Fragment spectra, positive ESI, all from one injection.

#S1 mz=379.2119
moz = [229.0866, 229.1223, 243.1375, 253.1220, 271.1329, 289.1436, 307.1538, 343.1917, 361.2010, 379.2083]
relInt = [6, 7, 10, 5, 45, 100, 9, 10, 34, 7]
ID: Likely formula C21H30O6 ([M+H]+, ion C21H31O6+). Confidence 0.87. It comes off at 4.5 min.
Annotated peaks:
- m/z 379.2083 C21H31O6+ (precursor)
- m/z 361.2010 C21H29O5+ (loss of H2O)
- m/z 343.1917 C21H27O4+ (loss of 2 H2O)
- m/z 307.1538 C17H23O5+ (loss of C4H8O)
- m/z 289.1436 C17H21O4+ (loss of C4H10O2)
- m/z 243.1375 C16H19O2+ (loss of C5H12O4)
- m/z 229.1223 C15H17O2+ (loss of C6H14O4)

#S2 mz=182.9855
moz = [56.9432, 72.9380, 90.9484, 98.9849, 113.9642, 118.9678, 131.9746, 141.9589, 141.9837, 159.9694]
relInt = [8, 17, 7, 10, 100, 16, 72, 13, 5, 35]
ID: Reads as inorganic or metal-containing ion. Confidence 0.80. It comes off at 4.8 min.

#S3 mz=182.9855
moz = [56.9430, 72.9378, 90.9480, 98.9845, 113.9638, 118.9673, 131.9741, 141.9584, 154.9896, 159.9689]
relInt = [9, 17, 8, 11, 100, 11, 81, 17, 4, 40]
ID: Reads as inorganic or metal-containing ion. Confidence 0.80. It comes off at 4.6 min.

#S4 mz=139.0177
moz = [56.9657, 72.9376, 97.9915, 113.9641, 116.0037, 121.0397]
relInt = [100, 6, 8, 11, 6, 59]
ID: Likely calcium adduct ion: CaC4H7N2O+. Confidence 0.92. It comes off at 4.6 min.

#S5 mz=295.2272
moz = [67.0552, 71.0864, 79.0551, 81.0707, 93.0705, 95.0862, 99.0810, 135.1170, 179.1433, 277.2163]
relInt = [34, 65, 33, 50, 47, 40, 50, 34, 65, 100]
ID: Tentatively the lipid FA 18:3;O (C18H30O3, [M+H]+). Confidence 0.54. It comes off at 4.8 min.
Annotated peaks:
- m/z 277.2163 C18H29O2+ (loss of H2O)
- m/z 179.1433 C12H19O+ (loss of C6H12O2)
- m/z 135.1170 C10H15+ (loss of C8H16O3)
- m/z 99.0810 C6H11O+ (loss of C12H20O2)
- m/z 95.0862 C7H11+
- m/z 93.0705 C7H9+
- m/z 81.0707 C6H9+
- m/z 79.0551 C6H7+
- m/z 71.0864 C5H11+
- m/z 67.0552 C5H7+

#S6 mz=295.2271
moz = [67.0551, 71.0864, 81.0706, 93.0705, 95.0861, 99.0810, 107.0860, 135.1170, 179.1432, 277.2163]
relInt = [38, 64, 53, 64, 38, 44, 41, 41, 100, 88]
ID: Tentatively the lipid FA 18:3;O (C18H30O3, [M+H]+). Confidence 0.54. It comes off at 4.8 min.
Annotated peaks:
- m/z 277.2163 C18H29O2+ (loss of H2O)
- m/z 179.1432 C12H19O+ (loss of C6H12O2)
- m/z 135.1170 C10H15+ (loss of C8H16O3)
- m/z 107.0860 C8H11+ (loss of C10H20O3)
- m/z 99.0810 C6H11O+ (loss of C12H20O2)
- m/z 95.0861 C7H11+
- m/z 93.0705 C7H9+
- m/z 81.0706 C6H9+
- m/z 71.0864 C5H11+
- m/z 67.0551 C5H7+

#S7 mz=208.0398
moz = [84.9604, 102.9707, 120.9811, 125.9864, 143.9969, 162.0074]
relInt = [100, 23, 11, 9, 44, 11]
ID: Likely calcium adduct ion: CaC7H10N3O2+. Confidence 0.80. It comes off at 4.6 min.

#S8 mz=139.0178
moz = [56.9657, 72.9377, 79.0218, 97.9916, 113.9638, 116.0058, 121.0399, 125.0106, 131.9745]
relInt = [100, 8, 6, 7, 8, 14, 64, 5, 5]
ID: Likely calcium adduct ion: CaC4H7N2O+. Confidence 0.92. It comes off at 4.6 min.

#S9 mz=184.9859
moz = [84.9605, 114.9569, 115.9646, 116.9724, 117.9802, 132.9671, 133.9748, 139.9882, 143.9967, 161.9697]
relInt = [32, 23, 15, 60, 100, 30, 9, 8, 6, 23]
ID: Reads as inorganic or metal-containing ion. Confidence 0.80. It comes off at 4.7 min.

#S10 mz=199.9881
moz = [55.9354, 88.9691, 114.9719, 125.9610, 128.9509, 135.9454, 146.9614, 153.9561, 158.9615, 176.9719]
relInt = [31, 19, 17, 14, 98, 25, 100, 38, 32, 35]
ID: Reads as inorganic or metal-containing ion. Confidence 0.80. It comes off at 4.6 min.

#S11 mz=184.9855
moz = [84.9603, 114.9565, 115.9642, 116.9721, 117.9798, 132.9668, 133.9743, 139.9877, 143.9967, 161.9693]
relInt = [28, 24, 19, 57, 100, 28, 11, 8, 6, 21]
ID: Reads as inorganic or metal-containing ion. Confidence 0.80. It comes off at 4.7 min.

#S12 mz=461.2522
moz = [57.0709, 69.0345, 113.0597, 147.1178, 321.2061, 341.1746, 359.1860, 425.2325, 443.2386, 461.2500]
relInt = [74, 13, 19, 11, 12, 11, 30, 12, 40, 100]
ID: Losses from the precursor: 2 H2O to 425.2325. By mass alone: 147.1178 C11H15+, 69.0345 C4H5O+, 57.0709 C4H9+. It comes off at 4.6 min.

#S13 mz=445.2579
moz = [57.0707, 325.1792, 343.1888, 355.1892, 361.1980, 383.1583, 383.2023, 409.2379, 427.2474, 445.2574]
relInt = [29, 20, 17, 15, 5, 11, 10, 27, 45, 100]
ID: Ion formula probably C26H37O6+. Confidence 0.61. It comes off at 4.5 min.
Annotated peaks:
- m/z 445.2574 C26H37O6+ (precursor)
- m/z 427.2474 C26H35O5+ (loss of H2O)
- m/z 409.2379 C26H33O4+ (loss of 2 H2O)
- m/z 355.1892 C22H27O4+ (loss of C4H10O2)
- m/z 325.1792 C21H25O3+ (loss of C5H12O3)
- m/z 57.0707 C4H9+

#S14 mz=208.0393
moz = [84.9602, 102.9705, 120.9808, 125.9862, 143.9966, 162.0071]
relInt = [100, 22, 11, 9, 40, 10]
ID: Likely calcium adduct ion: CaC7H10N3O2+. Confidence 0.80. It comes off at 4.5 min.

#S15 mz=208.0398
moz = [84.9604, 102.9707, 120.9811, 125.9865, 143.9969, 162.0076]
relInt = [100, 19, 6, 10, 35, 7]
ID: Likely calcium adduct ion: CaC7H10N3O2+. Confidence 0.80. It comes off at 4.8 min.

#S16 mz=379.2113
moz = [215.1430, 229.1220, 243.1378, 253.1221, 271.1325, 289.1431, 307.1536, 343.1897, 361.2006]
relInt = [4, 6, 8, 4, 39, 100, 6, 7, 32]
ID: Likely formula C21H30O6 ([M+H]+, ion C21H31O6+). Confidence 0.87. It comes off at 4.7 min.
Annotated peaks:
- m/z 361.2006 C21H29O5+ (loss of H2O)
- m/z 343.1897 C21H27O4+ (loss of 2 H2O)
- m/z 307.1536 C17H23O5+ (loss of C4H8O)
- m/z 289.1431 C17H21O4+ (loss of C4H10O2)
- m/z 243.1378 C16H19O2+ (loss of C5H12O4)
- m/z 229.1220 C15H17O2+ (loss of C6H14O4)
- m/z 215.1430 C15H19O+ (loss of C6H12O5)

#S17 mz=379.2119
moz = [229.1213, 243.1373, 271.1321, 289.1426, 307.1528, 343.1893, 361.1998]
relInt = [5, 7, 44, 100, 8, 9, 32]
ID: Likely formula C21H30O6 ([M+H]+, ion C21H31O6+). Confidence 0.87. It comes off at 4.6 min.
Annotated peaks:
- m/z 361.1998 C21H29O5+ (loss of H2O)
- m/z 343.1893 C21H27O4+ (loss of 2 H2O)
- m/z 289.1426 C17H21O4+ (loss of C4H10O2)
- m/z 243.1373 C16H19O2+ (loss of C5H12O4)

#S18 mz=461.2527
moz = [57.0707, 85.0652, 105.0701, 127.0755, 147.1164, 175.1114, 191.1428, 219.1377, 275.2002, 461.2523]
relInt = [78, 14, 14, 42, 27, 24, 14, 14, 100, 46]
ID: Ion formula probably C26H37O7+. Confidence 0.65. It comes off at 4.7 min.
Annotated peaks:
- m/z 461.2523 C26H37O7+ (precursor)
- m/z 275.2002 C18H27O2+ (loss of C8H10O5)
- m/z 219.1377 C14H19O2+
- m/z 191.1428 C13H19O+
- m/z 175.1114 C12H15O+
- m/z 147.1164 C11H15+
- m/z 127.0755 C7H11O2+
- m/z 105.0701 C8H9+
- m/z 85.0652 C5H9O+
- m/z 57.0707 C4H9+

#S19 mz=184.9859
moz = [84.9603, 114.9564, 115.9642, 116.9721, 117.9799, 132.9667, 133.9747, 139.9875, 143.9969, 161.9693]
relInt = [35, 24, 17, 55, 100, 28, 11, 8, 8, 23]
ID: Reads as inorganic or metal-containing ion. Confidence 0.80. It comes off at 4.6 min.

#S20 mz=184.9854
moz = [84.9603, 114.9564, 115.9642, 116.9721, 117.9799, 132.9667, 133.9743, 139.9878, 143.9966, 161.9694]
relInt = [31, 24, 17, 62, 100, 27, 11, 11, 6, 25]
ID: Reads as inorganic or metal-containing ion. Confidence 0.80. It comes off at 4.6 min.

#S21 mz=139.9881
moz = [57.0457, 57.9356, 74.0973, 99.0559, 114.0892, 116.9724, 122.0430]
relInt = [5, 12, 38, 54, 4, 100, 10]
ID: Reads as inorganic or metal-containing ion. A better scan would help confirm this. Confidence 0.77. It comes off at 4.8 min.

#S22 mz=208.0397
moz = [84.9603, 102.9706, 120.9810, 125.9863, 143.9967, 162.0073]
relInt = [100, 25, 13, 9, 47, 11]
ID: Likely calcium adduct ion: CaC7H10N3O2+. Confidence 0.80. It comes off at 4.7 min.

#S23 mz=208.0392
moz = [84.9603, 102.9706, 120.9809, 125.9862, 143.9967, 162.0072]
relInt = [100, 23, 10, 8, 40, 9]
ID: Likely calcium adduct ion: CaC7H10N3O2+. Confidence 0.80. It comes off at 4.6 min.

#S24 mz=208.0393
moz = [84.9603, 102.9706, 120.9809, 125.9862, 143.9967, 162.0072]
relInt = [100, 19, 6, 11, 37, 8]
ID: Likely calcium adduct ion: CaC7H10N3O2+. Confidence 0.80. It comes off at 4.7 min.

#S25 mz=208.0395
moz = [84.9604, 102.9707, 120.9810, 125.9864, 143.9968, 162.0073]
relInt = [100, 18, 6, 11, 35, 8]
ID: Likely calcium adduct ion: CaC7H10N3O2+. Confidence 0.80. It comes off at 4.7 min.

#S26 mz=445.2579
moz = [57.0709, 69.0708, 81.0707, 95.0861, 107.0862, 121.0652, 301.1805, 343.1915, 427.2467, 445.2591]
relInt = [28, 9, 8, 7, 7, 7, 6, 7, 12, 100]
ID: Ion formula probably C26H37O6+. A better scan would help confirm this. Confidence 0.81. It comes off at 4.6 min.
Annotated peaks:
- m/z 445.2591 C26H37O6+ (precursor)
- m/z 427.2467 C26H35O5+ (loss of H2O)
- m/z 343.1915 C21H27O4+ (loss of C5H10O2)
- m/z 301.1805 C19H25O3+ (loss of C7H12O3)
- m/z 121.0652 C8H9O+
- m/z 107.0862 C8H11+
- m/z 95.0861 C7H11+
- m/z 81.0707 C6H9+
- m/z 69.0708 C5H9+
- m/z 57.0709 C4H9+

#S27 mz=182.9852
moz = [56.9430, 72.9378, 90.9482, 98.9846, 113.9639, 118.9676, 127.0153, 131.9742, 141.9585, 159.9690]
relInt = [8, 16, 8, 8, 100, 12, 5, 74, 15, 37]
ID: Reads as inorganic or metal-containing ion. Confidence 0.80. It comes off at 4.6 min.

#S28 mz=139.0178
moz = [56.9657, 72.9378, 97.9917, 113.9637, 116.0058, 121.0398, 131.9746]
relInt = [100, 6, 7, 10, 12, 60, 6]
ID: Likely calcium adduct ion: CaC4H7N2O+. Confidence 0.92. It comes off at 4.7 min.

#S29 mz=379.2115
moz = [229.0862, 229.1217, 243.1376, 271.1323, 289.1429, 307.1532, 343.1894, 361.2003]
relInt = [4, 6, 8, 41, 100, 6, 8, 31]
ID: Likely formula C21H30O6 ([M+H]+, ion C21H31O6+). Confidence 0.87. It comes off at 4.6 min.
Annotated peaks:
- m/z 361.2003 C21H29O5+ (loss of H2O)
- m/z 343.1894 C21H27O4+ (loss of 2 H2O)
- m/z 307.1532 C17H23O5+ (loss of C4H8O)
- m/z 289.1429 C17H21O4+ (loss of C4H10O2)
- m/z 243.1376 C16H19O2+ (loss of C5H12O4)
- m/z 229.1217 C15H17O2+ (loss of C6H14O4)

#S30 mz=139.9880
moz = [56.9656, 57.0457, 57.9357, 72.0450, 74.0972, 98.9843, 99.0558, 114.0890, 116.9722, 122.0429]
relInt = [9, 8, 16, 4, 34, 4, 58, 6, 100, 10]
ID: Reads as inorganic or metal-containing ion. A better scan would help confirm this. Confidence 0.77. It comes off at 4.6 min.

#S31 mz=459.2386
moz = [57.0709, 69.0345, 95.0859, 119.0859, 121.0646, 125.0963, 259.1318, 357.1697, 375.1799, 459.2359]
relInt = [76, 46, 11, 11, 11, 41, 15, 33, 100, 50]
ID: Ion formula probably C26H35O7+. Confidence 0.81. It comes off at 4.5 min.
Annotated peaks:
- m/z 459.2359 C26H35O7+ (precursor)
- m/z 375.1799 C21H27O6+ (loss of C5H8O)
- m/z 357.1697 C21H25O5+ (loss of C5H10O2)
- m/z 125.0963 C8H13O+
- m/z 121.0646 C8H9O+
- m/z 119.0859 C9H11+
- m/z 95.0859 C7H11+
- m/z 69.0345 C4H5O+
- m/z 57.0709 C4H9+

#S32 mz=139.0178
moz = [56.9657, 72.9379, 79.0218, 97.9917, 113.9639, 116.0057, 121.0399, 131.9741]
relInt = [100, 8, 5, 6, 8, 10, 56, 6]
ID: Likely calcium adduct ion: CaC4H7N2O+. Confidence 0.92. It comes off at 4.5 min.

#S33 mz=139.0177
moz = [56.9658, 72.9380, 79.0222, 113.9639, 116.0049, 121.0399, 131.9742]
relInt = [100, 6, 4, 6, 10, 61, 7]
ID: Likely calcium adduct ion: CaC4H7N2O+. Confidence 0.92. It comes off at 4.7 min.

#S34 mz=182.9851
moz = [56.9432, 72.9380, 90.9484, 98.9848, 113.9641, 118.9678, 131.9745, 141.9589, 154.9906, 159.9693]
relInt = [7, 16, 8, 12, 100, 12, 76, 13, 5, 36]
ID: Reads as inorganic or metal-containing ion. Confidence 0.80. It comes off at 4.7 min.

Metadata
Organism or sample type: Mallotus paniculatus
Acquired on: Q Exactive
Preparation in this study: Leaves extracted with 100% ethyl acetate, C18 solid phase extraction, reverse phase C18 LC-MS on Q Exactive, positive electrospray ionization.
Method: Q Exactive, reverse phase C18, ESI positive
Material: leaves
Extract: ethyl acetate (100%)
Data set: sdiv ecometabolomics toydataset
